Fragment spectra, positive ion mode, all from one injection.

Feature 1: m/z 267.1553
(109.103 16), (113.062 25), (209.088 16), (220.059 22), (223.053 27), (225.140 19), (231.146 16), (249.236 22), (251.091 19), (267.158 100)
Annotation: The ion is C13H24NaO4+. This scan alone may not settle the call. Some main peaks are unassigned, so the spectrum may be mixed. Retention time: 165 s.

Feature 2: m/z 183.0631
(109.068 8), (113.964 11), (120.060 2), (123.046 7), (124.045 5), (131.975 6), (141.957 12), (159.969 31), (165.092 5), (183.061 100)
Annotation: Reads as inorganic or metal-containing ion. Confidence 0.80. Retention time: 167 s.

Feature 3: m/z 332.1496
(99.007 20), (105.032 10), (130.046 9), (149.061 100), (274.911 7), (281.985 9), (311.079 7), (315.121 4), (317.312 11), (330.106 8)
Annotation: The ion is C18H22NO5+. This scan alone may not settle the call. Retention time: 121 s.

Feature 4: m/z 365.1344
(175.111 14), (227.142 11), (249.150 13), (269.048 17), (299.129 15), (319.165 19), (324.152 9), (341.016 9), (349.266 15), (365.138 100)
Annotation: The ion is C20H22NaO5+. This ion alone may not settle the call. Retention time: 138 s.

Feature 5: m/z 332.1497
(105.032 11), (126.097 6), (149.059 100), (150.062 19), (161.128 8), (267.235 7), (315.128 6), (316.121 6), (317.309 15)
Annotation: Tentative composition C18H22NO5+. This scan alone may not settle the call. Confidence 0.90. Retention time: 190 s.
Peak formulas, by exact mass: 149.059 = C9H9O2+ | 105.032 = C7H5O+

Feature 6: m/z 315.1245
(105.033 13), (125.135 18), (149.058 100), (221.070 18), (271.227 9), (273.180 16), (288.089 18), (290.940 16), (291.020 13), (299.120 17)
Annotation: Tentative composition C18H19O5+. This scan alone may not settle the call. Retention time: 165 s.

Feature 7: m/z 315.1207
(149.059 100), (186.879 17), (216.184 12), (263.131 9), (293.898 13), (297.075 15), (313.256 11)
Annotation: Tentatively Diethylene glycol dibenzoate, O=C(OCCOCCOC(=O)c1ccccc1)c1ccccc1 (C18H18O5, [M+H]+). This scan alone may not settle the call. Confidence 0.69. Retention time: 96 s.
Structure candidates for C18H18O5 [M+H]+, most likely first: Diethylene glycol dibenzoate, O=C(OCCOCCOC(=O)c1ccccc1)c1ccccc1: 0.69 | something else: 0.31
Peak formulas, by exact mass: 149.059 = C9H9O2+

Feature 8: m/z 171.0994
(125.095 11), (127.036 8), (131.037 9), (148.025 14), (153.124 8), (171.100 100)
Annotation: Tentative composition C7H16NaO3+. This scan alone may not settle the call. Retention time: 114 s.

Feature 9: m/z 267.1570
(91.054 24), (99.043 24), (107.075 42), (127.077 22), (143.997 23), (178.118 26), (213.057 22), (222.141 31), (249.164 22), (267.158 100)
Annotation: Tentative composition C15H23O4+. This scan alone may not settle the call. Some main peaks are unassigned, so the spectrum may be mixed. Retention time: 183 s.

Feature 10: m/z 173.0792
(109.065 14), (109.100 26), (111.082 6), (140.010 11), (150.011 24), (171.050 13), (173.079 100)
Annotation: Tentative composition C6H14NaO4+. This scan alone may not settle the call. Retention time: 100 s.

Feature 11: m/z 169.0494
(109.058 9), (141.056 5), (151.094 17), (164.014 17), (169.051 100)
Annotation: Tentative composition C8H9O4+. This scan alone may not settle the call. Retention time: 104 s.

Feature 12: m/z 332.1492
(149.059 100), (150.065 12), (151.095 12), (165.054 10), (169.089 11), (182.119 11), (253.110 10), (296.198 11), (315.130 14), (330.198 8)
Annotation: Tentative composition C18H22NO5+. Confidence 0.77. Retention time: 156 s.
Structure candidates for C18H18O5 [M+NH4]+, most likely first: Diethylene glycol dibenzoate, O=C(OCCOCCOC(=O)c1ccccc1)c1ccccc1: 0.26 | something else: 0.74
Peak formulas, by exact mass: 165.054 = C9H9O3+ | 149.059 = C9H9O2+

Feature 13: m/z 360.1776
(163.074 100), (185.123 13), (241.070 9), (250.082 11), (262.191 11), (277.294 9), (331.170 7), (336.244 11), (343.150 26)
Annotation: Tentative composition C20H26NO5+. This ion alone may not settle the call. Confidence 0.51. Retention time: 99 s.
Peak formulas, by exact mass: 163.074 = C10H11O2+

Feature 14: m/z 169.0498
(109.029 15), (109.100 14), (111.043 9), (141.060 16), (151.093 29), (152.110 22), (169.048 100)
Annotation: Tentative composition C8H9O4+. May be an in-source fragment. Retention time: 175 s.

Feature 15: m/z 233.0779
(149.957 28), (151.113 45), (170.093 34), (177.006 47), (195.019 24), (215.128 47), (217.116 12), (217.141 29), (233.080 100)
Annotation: Tentative composition C11H14NaO4+. This scan alone may not settle the call. Some main peaks are unassigned, so the spectrum may be mixed. Retention time: 96 s.

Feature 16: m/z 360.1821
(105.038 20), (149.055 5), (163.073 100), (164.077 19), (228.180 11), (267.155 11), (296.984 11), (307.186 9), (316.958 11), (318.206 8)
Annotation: Tentative composition C20H26NO5+. This scan alone may not settle the call. Some main peaks are unassigned, so the spectrum may be mixed. Retention time: 82 s.

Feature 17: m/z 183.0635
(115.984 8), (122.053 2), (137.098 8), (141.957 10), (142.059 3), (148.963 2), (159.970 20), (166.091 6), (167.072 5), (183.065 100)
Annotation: Tentative composition C9H11O4+. This scan alone may not settle the call. Retention time: 165 s.

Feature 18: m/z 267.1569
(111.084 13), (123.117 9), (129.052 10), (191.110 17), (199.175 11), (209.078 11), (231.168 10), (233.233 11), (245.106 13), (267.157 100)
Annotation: Tentative composition C15H23O4+. This scan alone may not settle the call. Retention time: 153 s.

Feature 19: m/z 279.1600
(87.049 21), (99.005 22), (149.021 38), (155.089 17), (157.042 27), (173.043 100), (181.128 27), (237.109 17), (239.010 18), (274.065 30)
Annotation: Tentative composition C16H23O4+. This scan alone may not settle the call. Some main peaks are unassigned, so the spectrum may be mixed. Retention time: 133 s.

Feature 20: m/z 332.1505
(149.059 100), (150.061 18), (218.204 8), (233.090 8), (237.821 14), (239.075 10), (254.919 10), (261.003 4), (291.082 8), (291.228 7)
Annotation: Tentative composition C18H22NO5+. This scan alone may not settle the call. Confidence 0.90. Retention time: 189 s.
Peak formulas, by exact mass: 149.059 = C9H9O2+

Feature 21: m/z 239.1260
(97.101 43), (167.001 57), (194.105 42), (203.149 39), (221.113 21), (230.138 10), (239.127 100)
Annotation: Neutral losses: HCl to 203.149, CH3NO to 194.105. By mass alone: 97.101 C7H13+. Retention time: 136 s.

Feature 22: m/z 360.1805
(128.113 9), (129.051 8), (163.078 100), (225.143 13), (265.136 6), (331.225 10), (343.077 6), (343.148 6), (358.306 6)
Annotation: Tentative composition C20H26NO5+. This ion alone may not settle the call. Some main peaks are unassigned, so the spectrum may be mixed. Retention time: 149 s.

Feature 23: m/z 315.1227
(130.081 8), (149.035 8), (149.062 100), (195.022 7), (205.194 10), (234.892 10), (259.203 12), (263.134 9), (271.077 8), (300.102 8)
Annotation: The ion is C18H19O5+. This scan alone may not settle the call. Some main peaks are unassigned, so the spectrum may be mixed. Retention time: 94 s.

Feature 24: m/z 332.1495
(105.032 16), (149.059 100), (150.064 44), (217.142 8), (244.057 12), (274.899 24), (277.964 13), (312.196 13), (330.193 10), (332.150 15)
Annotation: The ion is C18H22NO5+. This scan alone may not settle the call. Confidence 0.93. Retention time: 86 s.
Peak formulas, by exact mass: 332.150 = C18H22NO5+ precursor | 149.059 = C9H9O2+ | 105.032 = C7H5O+

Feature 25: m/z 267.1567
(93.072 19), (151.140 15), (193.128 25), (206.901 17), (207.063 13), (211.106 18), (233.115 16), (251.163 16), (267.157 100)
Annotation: Tentative composition C15H23O4+. This scan alone may not settle the call. Retention time: 194 s.

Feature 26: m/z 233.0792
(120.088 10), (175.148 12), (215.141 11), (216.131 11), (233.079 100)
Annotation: Tentative composition C11H14NaO4+. This scan alone may not settle the call. Retention time: 97 s.

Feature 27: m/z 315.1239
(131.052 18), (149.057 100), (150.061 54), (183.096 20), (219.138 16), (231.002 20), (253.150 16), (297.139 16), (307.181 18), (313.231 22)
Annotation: Tentative composition C18H19O5+. This scan alone may not settle the call. Some main peaks are unassigned, so the spectrum may be mixed. Retention time: 164 s.

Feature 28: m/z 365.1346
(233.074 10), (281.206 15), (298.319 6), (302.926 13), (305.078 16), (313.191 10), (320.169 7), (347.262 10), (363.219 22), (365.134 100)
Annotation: Tentative composition C20H22NaO5+. This ion alone may not settle the call. Retention time: 106 s.

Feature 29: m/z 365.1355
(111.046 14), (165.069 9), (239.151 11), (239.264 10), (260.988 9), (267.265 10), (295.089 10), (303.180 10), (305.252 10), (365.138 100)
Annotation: Tentative composition C20H22NaO5+. This ion alone may not settle the call. Retention time: 173 s.

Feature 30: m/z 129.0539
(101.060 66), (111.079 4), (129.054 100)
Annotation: C6H9O3+; most likely C6H8O3 as [M+H]+. No structure assigned. This scan alone may not settle the call. Confidence 0.71. Retention time: 162 s.
Structure candidates for C6H8O3 [M+H]+, most likely first: Furaneol, CC1=C(O)C(=O)C(C)O1: 0.30 | 5-hydroxy-3,4-dimethyl-3H-furan-2-one, CC1=C(O)OC(=O)C1C: 0.03 | something else: 0.67
Peak formulas, by exact mass: 129.054 = C6H9O3+ precursor | 101.060 = C5H9O2+

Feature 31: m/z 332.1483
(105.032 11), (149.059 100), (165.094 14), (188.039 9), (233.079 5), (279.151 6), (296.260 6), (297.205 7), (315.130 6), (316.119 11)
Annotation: [M+NH4]+ of C18H18O5; probably Diethylene glycol dibenzoate, O=C(OCCOCCOC(=O)c1ccccc1)c1ccccc1 or a near isomer. Confidence 0.84. Retention time: 124 s.
Structure candidates for C18H18O5 [M+NH4]+, most likely first: Diethylene glycol dibenzoate, O=C(OCCOCCOC(=O)c1ccccc1)c1ccccc1: 0.46 | something else: 0.54
Peak formulas, by exact mass: 316.119 = C17H18NO5+ | 233.079 = C13H13O4+ | 149.059 = C9H9O2+ | 105.032 = C7H5O+

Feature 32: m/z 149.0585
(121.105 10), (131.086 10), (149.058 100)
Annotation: Tentative composition C9H9O2+. May be an in-source fragment. Retention time: 180 s.

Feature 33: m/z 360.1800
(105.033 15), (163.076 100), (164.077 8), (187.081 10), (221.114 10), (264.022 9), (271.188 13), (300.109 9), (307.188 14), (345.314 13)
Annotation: Tentative composition C20H26NO5+. This ion alone may not settle the call. Confidence 0.79. Retention time: 108 s.
Peak formulas, by exact mass: 163.076 = C10H11O2+ | 105.033 = C7H5O+

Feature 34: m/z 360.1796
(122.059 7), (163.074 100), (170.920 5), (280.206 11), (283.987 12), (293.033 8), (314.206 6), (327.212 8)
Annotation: Tentative composition C20H26NO5+. Confidence 0.65. Retention time: 102 s.
Peak formulas, by exact mass: 163.074 = C10H11O2+ | 122.059 = C7H8NO+

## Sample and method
MS platform: maXis
Run type: blank
Study: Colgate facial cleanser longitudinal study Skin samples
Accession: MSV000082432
